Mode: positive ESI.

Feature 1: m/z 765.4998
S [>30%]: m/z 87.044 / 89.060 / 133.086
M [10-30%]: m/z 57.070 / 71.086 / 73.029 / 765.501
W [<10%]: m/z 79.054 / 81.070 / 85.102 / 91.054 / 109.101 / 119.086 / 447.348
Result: Low-mass fragments fit 119.086 C9H11+, 109.101 C8H13+, 91.054 C7H7+, 89.060 C4H9O2+, 87.044 C4H7O2+, 85.102 C6H13+, 81.070 C6H9+, 79.054 C6H7+, 73.029 C3H5O2+, 71.086 C5H11+, 57.070 C4H9+. No confident formula. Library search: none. It comes off at 423 s.

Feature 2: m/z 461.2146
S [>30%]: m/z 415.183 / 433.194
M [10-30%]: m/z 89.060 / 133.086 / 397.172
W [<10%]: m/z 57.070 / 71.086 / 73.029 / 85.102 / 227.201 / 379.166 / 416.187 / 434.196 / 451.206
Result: Low-mass fragments fit 89.060 C4H9O2+, 73.029 C3H5O2+. No confident formula. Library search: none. It comes off at 424 s.

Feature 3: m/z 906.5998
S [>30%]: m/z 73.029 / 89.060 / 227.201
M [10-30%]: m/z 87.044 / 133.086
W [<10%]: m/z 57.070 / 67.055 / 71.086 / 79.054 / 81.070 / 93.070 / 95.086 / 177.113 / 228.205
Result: Low-mass fragments fit 89.060 C4H9O2+, 87.044 C4H7O2+, 81.070 C6H9+, 73.029 C3H5O2+, 67.055 C5H7+, 57.070 C4H9+. No confident formula. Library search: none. It comes off at 425 s.

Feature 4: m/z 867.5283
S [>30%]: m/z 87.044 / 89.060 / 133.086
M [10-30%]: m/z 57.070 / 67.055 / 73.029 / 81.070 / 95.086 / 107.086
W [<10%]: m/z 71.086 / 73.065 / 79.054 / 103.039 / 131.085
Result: Low-mass fragments fit 131.085 C10H11+, 107.086 C8H11+, 103.039 C4H7O3+, 95.086 C7H11+, 89.060 C4H9O2+, 87.044 C4H7O2+, 81.070 C6H9+, 79.054 C6H7+, 73.065 C4H9O+, 73.029 C3H5O2+, 71.086 C5H11+, 67.055 C5H7+, 57.070 C4H9+. No confident formula. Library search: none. It comes off at 426 s.

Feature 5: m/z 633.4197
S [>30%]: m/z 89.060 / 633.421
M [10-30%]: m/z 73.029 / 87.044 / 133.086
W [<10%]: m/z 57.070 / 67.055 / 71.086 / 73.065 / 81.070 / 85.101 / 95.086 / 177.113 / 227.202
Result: Likely formula C31H62O11 ([M+Na]+, ion C31H62NaO11+). This ion alone may not settle the call. (p = 0.79). It comes off at 426 s.
Annotated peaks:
m/z 57.070 C4H9+
m/z 67.055 C5H7+
m/z 71.086 C5H11+
m/z 73.029 C3H5O2+
m/z 73.065 C4H9O+
m/z 81.070 C6H9+
m/z 85.101 C6H13+
m/z 87.044 C4H7O2+
m/z 89.060 C4H9O2+
m/z 95.086 C7H11+
m/z 633.421 C31H62NaO11+ (precursor)

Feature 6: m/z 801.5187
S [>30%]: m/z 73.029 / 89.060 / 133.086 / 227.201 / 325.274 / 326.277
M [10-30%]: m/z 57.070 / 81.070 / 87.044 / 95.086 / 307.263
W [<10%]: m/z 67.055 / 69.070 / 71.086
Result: Low-mass fragments fit 95.086 C7H11+, 89.060 C4H9O2+, 87.044 C4H7O2+, 81.070 C6H9+, 73.029 C3H5O2+, 71.086 C5H11+, 69.070 C5H9+, 67.055 C5H7+, 57.070 C4H9+. No confident formula. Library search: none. It comes off at 428 s.

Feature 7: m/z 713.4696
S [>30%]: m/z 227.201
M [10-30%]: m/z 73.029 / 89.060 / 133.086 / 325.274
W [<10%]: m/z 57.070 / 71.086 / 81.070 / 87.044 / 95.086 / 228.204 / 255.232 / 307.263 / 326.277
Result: Tentatively CCCCCCCCCCCC(=O)OCCOCCOCCOCCOCCOCCOCCOCCOCCOCCOCCC(=O)O or a related isomer (C35H68O14, [M+H]+). (p = 0.51). It comes off at 431 s.
Candidates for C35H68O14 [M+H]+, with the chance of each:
CCCCCCCCCCCC(=O)OCCOCCOCCOCCOCCOCCOCCOCCOCCOCCOCCC(=O)O: 0.27
CCCCCCCCCCCC(=O)OCCOCCOCCOCCOCCOCCOCCOCCOCCOCCOCC(=O)OC: 0.04
other: 0.69
Annotated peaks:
m/z 57.070 C4H9+
m/z 71.086 C5H11+
m/z 73.029 C3H5O2+
m/z 81.070 C6H9+
m/z 87.044 C4H7O2+
m/z 89.060 C4H9O2+
m/z 95.086 C7H11+
m/z 227.201 C14H27O2+
m/z 255.232 C16H31O2+
m/z 307.263 C20H35O2+
m/z 325.274 C20H37O3+

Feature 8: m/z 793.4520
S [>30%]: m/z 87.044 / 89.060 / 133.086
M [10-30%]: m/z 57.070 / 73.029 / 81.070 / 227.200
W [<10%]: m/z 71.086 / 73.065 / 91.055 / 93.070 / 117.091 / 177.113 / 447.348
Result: Low-mass fragments fit 117.091 C6H13O2+, 93.070 C7H9+, 91.055 C7H7+, 89.060 C4H9O2+, 87.044 C4H7O2+, 81.070 C6H9+, 73.065 C4H9O+, 73.029 C3H5O2+, 71.086 C5H11+, 57.070 C4H9+. No confident formula. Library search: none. It comes off at 431 s.

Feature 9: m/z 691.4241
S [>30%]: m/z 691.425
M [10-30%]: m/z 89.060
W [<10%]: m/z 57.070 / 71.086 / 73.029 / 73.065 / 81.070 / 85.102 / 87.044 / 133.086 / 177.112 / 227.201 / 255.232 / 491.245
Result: Likely formula C33H64O13 ([M+Na]+, ion C33H64NaO13+). Likely class: Carboxylic acids and derivatives. This ion alone may not settle the call. (p = 0.89). It comes off at 432 s.
Annotated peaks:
m/z 57.070 C4H9+
m/z 71.086 C5H11+
m/z 73.029 C3H5O2+
m/z 73.065 C4H9O+
m/z 81.070 C6H9+
m/z 85.102 C6H13+
m/z 87.044 C4H7O2+
m/z 89.060 C4H9O2+
m/z 227.201 C14H27O2+
m/z 255.232 C16H31O2+
m/z 491.245 C21H40NaO11+
m/z 691.425 C33H64NaO13+ (precursor)

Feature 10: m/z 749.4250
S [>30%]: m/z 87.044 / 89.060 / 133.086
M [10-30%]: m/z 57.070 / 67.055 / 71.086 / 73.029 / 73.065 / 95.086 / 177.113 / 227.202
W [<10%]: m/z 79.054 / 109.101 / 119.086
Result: Formula candidates: C44H61O10+ (score 0.65, explains 100%). The first would be C44H60O10 as [M+H]+. If C44H61O10+: fragment formulas: 227.202 C14H27O2+, 119.086 C9H11+, 109.101 C8H13+, 95.086 C7H11+, 87.044 C4H7O2+, 79.054 C6H7+, 73.065 C4H9O+, 73.029 C3H5O2+, 71.086 C5H11+, 67.055 C5H7+, 57.070 C4H9+. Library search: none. It comes off at 432 s.

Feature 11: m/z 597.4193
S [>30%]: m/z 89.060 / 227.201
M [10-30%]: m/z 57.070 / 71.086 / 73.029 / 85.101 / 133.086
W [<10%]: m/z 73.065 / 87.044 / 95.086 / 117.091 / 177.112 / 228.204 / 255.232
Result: Best ion formula, uncertain: C30H61O11+. (p = 0.68). It comes off at 434 s.
Candidates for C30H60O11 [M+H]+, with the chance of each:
CCCCCCCCCCCC(=O)OCCOCCOCCOCCOCCOCCOCCOCCOCCO: 0.28
other: 0.72
Annotated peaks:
m/z 57.070 C4H9+
m/z 71.086 C5H11+
m/z 73.029 C3H5O2+
m/z 73.065 C4H9O+
m/z 85.101 C6H13+
m/z 87.044 C4H7O2+
m/z 89.060 C4H9O2+
m/z 227.201 C14H27O2+
m/z 255.232 C16H31O2+

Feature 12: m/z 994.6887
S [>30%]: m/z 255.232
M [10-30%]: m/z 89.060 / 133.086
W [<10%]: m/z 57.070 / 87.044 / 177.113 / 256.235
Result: Tentatively CCCCCCCCCCCCCC(=O)OCCOCCOCCOCCOCCOCCOCCOCCOCCOCCOCCOCCOCCOCCOCCOCCOCCO or a related isomer (C48H96O19, [M+NH4]+). (p = 0.69). It comes off at 437 s.
Candidates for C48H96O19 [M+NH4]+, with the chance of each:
CCCCCCCCCCCCCC(=O)OCCOCCOCCOCCOCCOCCOCCOCCOCCOCCOCCOCCOCCOCCOCCOCCOCCO: 0.69
other: 0.31
Annotated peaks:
m/z 87.044 C4H7O2+
m/z 89.060 C4H9O2+
m/z 255.232 C16H31O2+

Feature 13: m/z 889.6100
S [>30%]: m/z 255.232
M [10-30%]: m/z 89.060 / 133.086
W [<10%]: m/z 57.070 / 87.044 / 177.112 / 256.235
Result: Tentatively CCCCCCCCCCCCCC(=O)OCCOCCOCCOCCOCCOCCOCCOCCOCCOCCOCCOCCOCCOCCOCCO or a related isomer (C44H88O17, [M+H]+). (p = 0.63). It comes off at 439 s.
Candidates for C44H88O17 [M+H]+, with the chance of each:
CCCCCCCCCCCCCC(=O)OCCOCCOCCOCCOCCOCCOCCOCCOCCOCCOCCOCCOCCOCCOCCO: 0.63
other: 0.37
Annotated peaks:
m/z 87.044 C4H7O2+
m/z 89.060 C4H9O2+
m/z 255.232 C16H31O2+

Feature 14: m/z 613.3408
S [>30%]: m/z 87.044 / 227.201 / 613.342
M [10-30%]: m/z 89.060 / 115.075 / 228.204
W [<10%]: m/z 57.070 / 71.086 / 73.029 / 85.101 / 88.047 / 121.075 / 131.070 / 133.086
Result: [M+Na]+ of C26H54O14, probably HO-PEG13-OH, OCCOCCOCCOCCOCCOCCOCCOCCOCCOCCOCCOCCOCCO. Likely class: Organooxygen compounds. This ion alone may not settle the call. (p = 0.84). It comes off at 441 s.
Annotated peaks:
m/z 57.070 C4H9+
m/z 73.029 C3H5O2+
m/z 87.044 C4H7O2+
m/z 89.060 C4H9O2+ (piece *CCOCCO)
m/z 115.075 C6H11O2+
m/z 227.201 C14H27O2+
m/z 613.342 C26H54NaO14+ (precursor)

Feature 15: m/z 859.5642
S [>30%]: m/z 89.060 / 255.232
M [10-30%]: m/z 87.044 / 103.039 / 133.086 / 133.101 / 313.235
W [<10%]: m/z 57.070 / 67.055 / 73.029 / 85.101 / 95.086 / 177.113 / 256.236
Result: Low-mass fragments fit 103.039 C4H7O3+, 89.060 C4H9O2+, 87.044 C4H7O2+, 57.070 C4H9+. No confident formula. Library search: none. It comes off at 443 s.

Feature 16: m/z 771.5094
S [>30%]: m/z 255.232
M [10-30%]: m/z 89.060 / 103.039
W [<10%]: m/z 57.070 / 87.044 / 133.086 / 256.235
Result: Best ion formula, uncertain: C38H75O15+. (p = 0.60). It comes off at 445 s.
Candidates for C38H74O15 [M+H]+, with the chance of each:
CCCCCCCCCCCCCC(=O)OCCOCCOCCOCCOCCOCCOCCOCCOCCOCCOCCOCC(=O)O (in silico): 0.19
other: 0.81
Annotated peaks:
m/z 87.044 C4H7O2+
m/z 89.060 C4H9O2+
m/z 103.039 C4H7O3+
m/z 255.232 C16H31O2+

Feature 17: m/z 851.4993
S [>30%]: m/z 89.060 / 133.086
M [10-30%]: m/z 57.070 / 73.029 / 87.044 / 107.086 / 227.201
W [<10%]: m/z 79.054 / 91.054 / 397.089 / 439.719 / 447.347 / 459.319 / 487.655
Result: Low-mass fragments fit 107.086 C8H11+, 91.054 C7H7+, 89.060 C4H9O2+, 87.044 C4H7O2+, 79.054 C6H7+, 73.029 C3H5O2+, 57.070 C4H9+. No confident formula. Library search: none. It comes off at 445 s.

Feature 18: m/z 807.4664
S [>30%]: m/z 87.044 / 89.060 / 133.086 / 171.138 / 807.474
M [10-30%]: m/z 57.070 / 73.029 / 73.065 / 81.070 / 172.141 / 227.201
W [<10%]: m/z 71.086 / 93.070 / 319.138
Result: Low-mass fragments fit 93.070 C7H9+, 89.060 C4H9O2+, 87.044 C4H7O2+, 81.070 C6H9+, 73.065 C4H9O+, 73.029 C3H5O2+, 71.086 C5H11+, 57.070 C4H9+. No confident formula. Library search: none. It comes off at 445 s.

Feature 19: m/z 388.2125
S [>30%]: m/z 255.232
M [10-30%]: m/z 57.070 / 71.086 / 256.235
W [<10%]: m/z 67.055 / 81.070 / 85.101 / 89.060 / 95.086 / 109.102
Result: Best ion formula, uncertain: C22H30NO5+. The call may need more than this one scan. Some main peaks are unassigned, so the spectrum may be mixed. It comes off at 446 s.

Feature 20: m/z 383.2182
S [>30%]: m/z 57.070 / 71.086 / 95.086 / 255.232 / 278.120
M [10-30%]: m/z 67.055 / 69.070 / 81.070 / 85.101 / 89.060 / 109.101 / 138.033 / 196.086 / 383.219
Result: Low-mass fragments fit 109.101 C8H13+, 95.086 C7H11+, 89.060 C4H9O2+, 85.101 C6H13+, 81.070 C6H9+, 71.086 C5H11+, 69.070 C5H9+, 67.055 C5H7+, 57.070 C4H9+. No confident formula. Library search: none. It comes off at 446 s.

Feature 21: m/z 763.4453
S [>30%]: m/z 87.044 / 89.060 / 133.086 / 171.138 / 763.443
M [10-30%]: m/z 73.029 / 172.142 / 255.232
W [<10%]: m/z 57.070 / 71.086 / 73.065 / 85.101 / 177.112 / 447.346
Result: Low-mass fragments fit 171.138 C10H19O2+, 89.060 C4H9O2+, 87.044 C4H7O2+, 85.101 C6H13+, 73.065 C4H9O+, 73.029 C3H5O2+, 71.086 C5H11+, 57.070 C4H9+. No confident formula. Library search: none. It comes off at 447 s.

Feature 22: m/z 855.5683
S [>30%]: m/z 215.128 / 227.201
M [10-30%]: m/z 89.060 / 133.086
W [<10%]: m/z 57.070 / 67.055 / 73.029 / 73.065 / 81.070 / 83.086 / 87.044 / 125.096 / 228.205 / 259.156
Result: Best ion formula, uncertain: C41H84NaO16+. This ion alone may not settle the call. (p = 0.71). It comes off at 449 s.
Annotated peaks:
m/z 87.044 C4H7O2+
m/z 89.060 C4H9O2+
m/z 215.128 C11H19O4+
m/z 227.201 C14H27O2+

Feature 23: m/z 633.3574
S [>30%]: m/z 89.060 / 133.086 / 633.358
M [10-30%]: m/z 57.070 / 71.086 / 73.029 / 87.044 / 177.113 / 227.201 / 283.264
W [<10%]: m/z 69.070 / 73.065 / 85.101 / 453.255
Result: Low-mass fragments fit 89.060 C4H9O2+, 87.044 C4H7O2+, 85.101 C6H13+, 73.065 C4H9O+, 73.029 C3H5O2+, 71.086 C5H11+, 69.070 C5H9+, 57.070 C4H9+. Formula candidates: C34H53N2O7S+ (score 0.22, explains 94%). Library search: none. It comes off at 450 s.

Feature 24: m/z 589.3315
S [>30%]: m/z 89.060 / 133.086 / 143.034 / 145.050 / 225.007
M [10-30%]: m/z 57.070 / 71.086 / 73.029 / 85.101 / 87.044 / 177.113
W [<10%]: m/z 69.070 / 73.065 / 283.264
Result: Low-mass fragments fit 145.050 C6H9O4+, 89.060 C4H9O2+, 87.044 C4H7O2+, 85.101 C6H13+, 73.065 C4H9O+, 73.029 C3H5O2+, 71.086 C5H11+, 69.070 C5H9+, 57.070 C4H9+. No confident formula. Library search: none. It comes off at 451 s.

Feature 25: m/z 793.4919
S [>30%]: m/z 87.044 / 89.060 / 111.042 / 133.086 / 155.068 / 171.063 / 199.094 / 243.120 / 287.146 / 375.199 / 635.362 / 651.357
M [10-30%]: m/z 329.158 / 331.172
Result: Best ion formula, uncertain: C38H74NaO15+. This ion alone may not settle the call. (p = 0.72). It comes off at 454 s.
Annotated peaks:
m/z 87.044 C4H7O2+
m/z 89.060 C4H9O2+
m/z 111.042 C4H8NaO2+
m/z 155.068 C6H12NaO3+
m/z 171.063 C6H12NaO4+
m/z 199.094 C8H16NaO4+
m/z 243.120 C10H20NaO5+
m/z 287.146 C12H24NaO6+
m/z 329.158 C14H26NaO7+
m/z 331.172 C14H28NaO7+
m/z 375.199 C16H32NaO8+
m/z 635.362 C29H56NaO13+
m/z 651.357 C29H56NaO14+

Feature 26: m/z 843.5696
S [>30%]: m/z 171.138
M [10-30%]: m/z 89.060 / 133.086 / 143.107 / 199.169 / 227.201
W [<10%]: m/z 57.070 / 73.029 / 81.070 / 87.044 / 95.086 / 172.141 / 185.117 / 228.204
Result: Best ion formula, uncertain: C42H83O16+. This ion alone may not settle the call. (p = 0.69). It comes off at 454 s.
Annotated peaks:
m/z 57.070 C4H9+
m/z 73.029 C3H5O2+
m/z 81.070 C6H9+
m/z 87.044 C4H7O2+
m/z 89.060 C4H9O2+
m/z 95.086 C7H11+
m/z 143.107 C8H15O2+
m/z 171.138 C10H19O2+
m/z 199.169 C12H23O2+
m/z 227.201 C14H27O2+

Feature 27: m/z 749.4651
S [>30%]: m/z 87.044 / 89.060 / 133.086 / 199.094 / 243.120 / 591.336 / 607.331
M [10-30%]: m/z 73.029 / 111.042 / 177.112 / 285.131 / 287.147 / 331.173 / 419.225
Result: Likely formula C36H70O14 ([M+Na]+, ion C36H70NaO14+). This scan alone may not settle the call. (p = 0.71). It comes off at 455 s.
Candidates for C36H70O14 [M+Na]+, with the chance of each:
CCCCCCCCC1OOC(CCCCCCCC(=O)OCCOCCOCCOCCOCCOCCOCCOCCOCCO)O1 (in silico): 0.09
C=CCOCCOCCOCCOCCOCCOCCOCCOCCOCCOCCOCCOCCOC(=O)CCCCCCCC: 0.03
other: 0.88
Annotated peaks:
m/z 73.029 C3H5O2+
m/z 87.044 C4H7O2+
m/z 89.060 C4H9O2+
m/z 111.042 C4H8NaO2+
m/z 199.094 C8H16NaO4+
m/z 243.120 C10H20NaO5+
m/z 285.131 C12H22NaO6+
m/z 287.147 C12H24NaO6+
m/z 331.173 C14H28NaO7+
m/z 419.225 C18H36NaO9+
m/z 591.336 C27H52NaO12+
m/z 607.331 C27H52NaO13+

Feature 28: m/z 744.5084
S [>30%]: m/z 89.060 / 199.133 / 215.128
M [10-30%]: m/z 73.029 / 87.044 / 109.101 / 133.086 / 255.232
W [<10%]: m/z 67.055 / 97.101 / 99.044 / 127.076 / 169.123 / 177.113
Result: Likely formula C36H70O14 ([M+NH4]+, ion C36H74NO14+). (p = 0.82). It comes off at 456 s.
Annotated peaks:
m/z 67.055 C5H7+
m/z 73.029 C3H5O2+
m/z 87.044 C4H7O2+
m/z 89.060 C4H9O2+
m/z 97.101 C7H13+
m/z 99.044 C5H7O2+
m/z 109.101 C8H13+
m/z 127.076 C7H11O2+
m/z 169.123 C10H17O2+
m/z 199.133 C11H19O3+
m/z 215.128 C11H19O4+
m/z 255.232 C16H31O2+

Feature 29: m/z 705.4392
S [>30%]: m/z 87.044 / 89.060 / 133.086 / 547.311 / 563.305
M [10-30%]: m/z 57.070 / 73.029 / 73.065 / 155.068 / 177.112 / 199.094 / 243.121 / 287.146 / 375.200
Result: Likely formula C34H66O13 ([M+Na]+, ion C34H66NaO13+). (p = 0.77). It comes off at 457 s.
Candidates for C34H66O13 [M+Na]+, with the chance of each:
CCCCCCCCC1OOC(CCCCCCCC(=O)OCCOCCOCCOCCOCCOCCOCCOCCO)O1 (in silico): 0.12
C=CCOCCOCCOCCOCCOCCOCCOCCOCCOCCOCCOCCOC(=O)CCCCCCCC: 0.05
other: 0.83
Annotated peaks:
m/z 57.070 C4H9+
m/z 73.029 C3H5O2+
m/z 73.065 C4H9O+
m/z 87.044 C4H7O2+
m/z 89.060 C4H9O2+
m/z 155.068 C6H12NaO3+
m/z 199.094 C8H16NaO4+
m/z 243.121 C10H20NaO5+
m/z 287.146 C12H24NaO6+
m/z 375.200 C16H32NaO8+
m/z 547.311 C25H48NaO11+
m/z 563.305 C25H48NaO12+

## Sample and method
Acquired on: Q Exactive
Study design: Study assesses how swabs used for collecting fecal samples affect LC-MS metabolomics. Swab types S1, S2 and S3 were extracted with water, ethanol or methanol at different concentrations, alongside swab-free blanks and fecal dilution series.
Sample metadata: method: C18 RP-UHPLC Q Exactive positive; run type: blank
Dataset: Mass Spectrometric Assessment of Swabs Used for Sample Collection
